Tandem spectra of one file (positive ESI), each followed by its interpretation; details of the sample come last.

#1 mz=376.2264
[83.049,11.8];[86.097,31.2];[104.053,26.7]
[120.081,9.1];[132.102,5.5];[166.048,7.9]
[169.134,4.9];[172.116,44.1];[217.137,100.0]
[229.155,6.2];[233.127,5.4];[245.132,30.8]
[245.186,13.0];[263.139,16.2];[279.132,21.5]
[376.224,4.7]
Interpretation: Likely formula C17H33N3O4S ([M+H]+, ion C17H34N3O4S+). This scan alone may not settle the call. Retention 140 s.
Peak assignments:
83.049 C5H7O+
86.097 C5H12N+
104.053 C4H10NS+
120.081 C8H10N+
132.102 C6H14NO2+
169.134 C9H17N2O+
172.116 C9H18NS+
217.137 C10H21N2OS+
229.155 C11H21N2O3+
245.132 C11H21N2O2S+
245.186 C12H25N2O3+
376.224 C17H34N3O4S+ precursor

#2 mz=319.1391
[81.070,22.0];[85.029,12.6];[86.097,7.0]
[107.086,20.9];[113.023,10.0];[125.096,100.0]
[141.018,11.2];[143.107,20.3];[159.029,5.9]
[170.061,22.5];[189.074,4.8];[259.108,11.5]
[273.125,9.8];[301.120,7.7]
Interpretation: Composition C14H23O8+; not identified further. This scan alone may not settle the call. Retention 135 s.
Peak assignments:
81.070 C6H9+
85.029 C4H5O2+
107.086 C8H11+
113.023 C5H5O3+
125.096 C8H13O+
141.018 C6H5O4+
143.107 C8H15O2+
159.029 C6H7O5+

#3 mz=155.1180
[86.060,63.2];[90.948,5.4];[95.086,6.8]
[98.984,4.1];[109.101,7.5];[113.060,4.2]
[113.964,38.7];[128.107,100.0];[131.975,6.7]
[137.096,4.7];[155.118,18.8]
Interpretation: Likely formula C8H14N2O ([M+H]+, ion C8H15N2O+). Retention 137 s.
Peak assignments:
86.060 C4H8NO+
95.086 C7H11+
128.107 C7H14NO+
155.118 C8H15N2O+ precursor
Candidates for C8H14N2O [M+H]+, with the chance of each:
4-propan-2-ylmorpholine-3-carbonitrile, CC(C)N1CCOCC1C#N (0.14)
2-methyl-2-morpholin-4-ylpropanenitrile, CC(C)(C#N)N1CCOCC1 (0.03)
not listed (0.83)

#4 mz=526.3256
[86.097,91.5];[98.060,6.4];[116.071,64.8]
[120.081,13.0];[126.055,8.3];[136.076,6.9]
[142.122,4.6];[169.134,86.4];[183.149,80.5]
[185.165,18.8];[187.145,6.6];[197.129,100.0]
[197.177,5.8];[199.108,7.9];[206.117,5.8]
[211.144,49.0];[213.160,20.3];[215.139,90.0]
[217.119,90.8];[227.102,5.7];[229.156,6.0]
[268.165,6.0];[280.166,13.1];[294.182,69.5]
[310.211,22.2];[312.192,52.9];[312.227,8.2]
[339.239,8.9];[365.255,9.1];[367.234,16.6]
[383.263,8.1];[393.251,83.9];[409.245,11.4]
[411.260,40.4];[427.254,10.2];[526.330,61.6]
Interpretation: Low-mass fragments fit 169.134 C9H17N2O+, 136.076 C8H10NO+, 126.055 C6H8NO2+, 120.081 C8H10N+, 116.071 C5H10NO2+, 86.097 C5H12N+. Retention 137 s.

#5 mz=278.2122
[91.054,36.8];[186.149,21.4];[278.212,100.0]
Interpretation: Likely formula C17H28NO2 ([M]+, ion C17H28NO2+). Retention 145 s.
Peak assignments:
91.054 C7H7+
186.149 C10H20NO2+
278.212 C17H28NO2+ precursor
Candidates, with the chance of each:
C[N+](C)(CCCCCCCC(=O)O)Cc1ccccc1 as [M]+ (in silico) (0.18)
10-(benzylamino)decanoic acid, O=C(O)CCCCCCCCCNCc1ccccc1 as [M+H]+ (0.04)
not listed (0.78)

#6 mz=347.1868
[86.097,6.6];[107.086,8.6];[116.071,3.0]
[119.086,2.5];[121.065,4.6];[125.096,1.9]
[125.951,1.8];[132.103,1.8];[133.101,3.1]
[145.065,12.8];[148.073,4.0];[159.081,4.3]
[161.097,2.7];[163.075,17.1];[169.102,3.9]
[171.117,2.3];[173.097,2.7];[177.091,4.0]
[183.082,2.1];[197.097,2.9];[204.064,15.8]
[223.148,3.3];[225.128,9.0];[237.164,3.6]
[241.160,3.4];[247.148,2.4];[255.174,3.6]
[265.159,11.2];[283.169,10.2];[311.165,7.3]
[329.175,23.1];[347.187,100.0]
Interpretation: Reads as calcium adduct ion (CaC17H29N3O2+). Retention 143 s.

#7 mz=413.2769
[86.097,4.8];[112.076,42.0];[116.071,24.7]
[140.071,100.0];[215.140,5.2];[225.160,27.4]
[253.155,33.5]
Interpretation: Likely formula C20H36N4O5 ([M+H]+, ion C20H37N4O5+). This scan alone may not settle the call. Retention 142 s.
Peak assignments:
86.097 C5H12N+
112.076 C6H10NO+
116.071 C5H10NO2+
140.071 C7H10NO2+
215.140 C10H19N2O3+
225.160 C12H21N2O2+
253.155 C13H21N2O3+

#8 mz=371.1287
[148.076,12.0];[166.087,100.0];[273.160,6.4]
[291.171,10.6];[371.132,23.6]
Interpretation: Precursor loses SO3 to 291.171. Formula candidates: C16H23N2O6S+ (96% of fragment height). Retention 144 s.

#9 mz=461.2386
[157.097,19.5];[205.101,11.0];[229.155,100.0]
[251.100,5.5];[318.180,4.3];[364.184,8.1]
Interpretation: Likely formula C21H34N4O6 ([M+Na]+, ion C21H34N4NaO6+). Retention 137 s.
Peak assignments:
157.097 C7H13N2O2+
205.101 C16H13+
229.155 C11H21N2O3+
251.100 C10H16N2NaO4+
318.180 C15H25N3NaO3+
364.184 C16H27N3NaO5+

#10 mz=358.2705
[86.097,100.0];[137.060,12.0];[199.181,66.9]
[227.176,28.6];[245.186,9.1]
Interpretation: Likely formula C18H35N3O4 ([M+H]+, ion C18H36N3O4+). Retention 146 s.
Peak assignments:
86.097 C5H12N+
137.060 C8H9O2+
199.181 C11H23N2O+
227.176 C12H23N2O2+
245.186 C12H25N2O3+
Candidates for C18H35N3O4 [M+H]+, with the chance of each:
Leu-leu-leu, CC(C)CC(N)C(=O)NC(CC(C)C)C(=O)NC(CC(C)C)C(=O)O (0.15)
Ile-Ile-Ile, CCC(C)C(N)C(=O)NC(C(=O)NC(C(=O)O)C(C)CC)C(C)CC (0.04)
not listed (0.81)

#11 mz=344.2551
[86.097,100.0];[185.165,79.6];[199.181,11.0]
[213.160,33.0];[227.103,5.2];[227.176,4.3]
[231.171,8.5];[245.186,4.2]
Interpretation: Tentatively Val-Leu-Ile, CCC(C)C(NC(=O)C(CC(C)C)NC(=O)C(N)C(C)C)C(=O)O or a related isomer (C17H33N3O4, [M+H]+). Class: Polypeptides. Retention 134 s.
Peak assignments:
86.097 C5H12N+
185.165 C10H21N2O+
199.181 C11H23N2O+
213.160 C11H21N2O2+
227.176 C12H23N2O2+
231.171 C11H23N2O3+
245.186 C12H25N2O3+

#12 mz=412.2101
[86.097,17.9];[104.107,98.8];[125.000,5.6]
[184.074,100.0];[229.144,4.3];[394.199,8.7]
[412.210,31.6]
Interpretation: Tentatively the lipid LPC 9:1;O (C17H34NO8P, [M+H]+). Retention 135 s.
Peak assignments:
86.097 C5H12N+
104.107 C5H14NO+
125.000 C2H6O4P+
184.074 C5H15NO4P+
229.144 C12H21O4+
394.199 C17H33NO7P+
412.210 C17H35NO8P+ precursor

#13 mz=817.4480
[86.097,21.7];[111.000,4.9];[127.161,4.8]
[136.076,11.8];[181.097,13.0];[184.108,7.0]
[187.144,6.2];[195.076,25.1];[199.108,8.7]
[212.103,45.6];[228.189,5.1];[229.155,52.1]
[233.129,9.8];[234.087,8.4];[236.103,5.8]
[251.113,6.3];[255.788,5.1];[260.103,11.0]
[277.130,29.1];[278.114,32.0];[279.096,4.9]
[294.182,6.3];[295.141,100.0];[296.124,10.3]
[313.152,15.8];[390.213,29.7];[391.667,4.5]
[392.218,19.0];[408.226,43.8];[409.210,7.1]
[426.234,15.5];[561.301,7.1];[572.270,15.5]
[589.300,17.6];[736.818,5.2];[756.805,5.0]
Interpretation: Ion formula probably C39H61N8O11+. Retention 144 s.
Peak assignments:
86.097 C5H12N+
136.076 C8H10NO+
181.097 C9H13N2O2+
184.108 C8H14N3O2+
187.144 C9H19N2O2+
195.076 C9H11N2O3+
199.108 C9H15N2O3+
212.103 C9H14N3O3+
229.155 C11H21N2O3+
233.129 C13H17N2O2+
234.087 C11H12N3O3+
236.103 C11H14N3O3+
260.103 C13H14N3O3+
278.114 C13H16N3O4+
279.096 C9H11N8O3+
294.182 C15H24N3O3+
296.124 C13H18N3O5+
313.152 C14H17N8O+

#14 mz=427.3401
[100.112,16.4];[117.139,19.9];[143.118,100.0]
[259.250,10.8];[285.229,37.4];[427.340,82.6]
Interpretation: Ion formula probably C21H43N6O3+. Retention 145 s.
Peak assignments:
100.112 C6H14N+
117.139 C6H17N2+
143.118 C7H15N2O+
259.250 C13H31N4O+
285.229 C14H29N4O2+
427.340 C21H43N6O3+ precursor
Candidates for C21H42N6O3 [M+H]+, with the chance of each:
O=C1NCCCCCCNC(=O)NCCCCCCNC(=O)NCCCCCCN1 (in silico) (0.14)
not listed (0.86)

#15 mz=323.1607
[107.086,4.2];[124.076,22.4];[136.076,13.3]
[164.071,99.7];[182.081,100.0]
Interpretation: Ion formula probably C16H23N2O5+. Retention 138 s.
Peak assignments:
107.086 C8H11+
124.076 C7H10NO+
136.076 C8H10NO+
164.071 C9H10NO2+
182.081 C9H12NO3+

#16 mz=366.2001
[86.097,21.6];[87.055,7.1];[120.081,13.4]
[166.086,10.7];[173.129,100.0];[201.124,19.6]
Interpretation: Low-mass fragments fit 173.129 C8H17N2O2+, 120.081 C8H10N+, 87.055 C3H7N2O+, 86.097 C5H12N+. Formula candidates: C16H29N3NaO5+ (90% of fragment height). Retention 138 s.

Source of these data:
Organism or sample type: Mus musculus
Acquired on: Q Exactive
Study design: Fecal metabolomics of mice in four groups combining bile salt hydrolase status (BSH+ or BSH-) with air or intermittent hypoxia exposure. The study asks how hypoxia and bile salt hydrolase activity change the fecal bile acid and metabolite profile.
Material: feces
Study: IHCair BSH mouse fecal QE
